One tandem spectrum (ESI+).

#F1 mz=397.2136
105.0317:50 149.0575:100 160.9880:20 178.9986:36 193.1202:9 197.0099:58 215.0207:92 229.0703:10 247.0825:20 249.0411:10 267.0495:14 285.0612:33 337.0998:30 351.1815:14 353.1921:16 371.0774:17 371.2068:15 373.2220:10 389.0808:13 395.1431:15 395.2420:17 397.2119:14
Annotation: Best ion formula, uncertain: C23H29N2O4+. Confidence 0.53. RT = 5.9 min.
Assigned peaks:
- 105.0317 C7H5O+
- 149.0575 C4H9N2O4+
- 397.2119 precursor

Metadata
Organism: Homo sapiens
Mass spectrometer: impact
Study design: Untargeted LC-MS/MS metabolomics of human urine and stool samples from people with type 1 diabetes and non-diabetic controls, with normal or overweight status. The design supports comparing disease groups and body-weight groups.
Material: Stool
Method: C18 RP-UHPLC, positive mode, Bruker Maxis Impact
Data set: SEED - Disease-associated microbial species, for disease diagnosis and preventionof Type I diabetes
Accession: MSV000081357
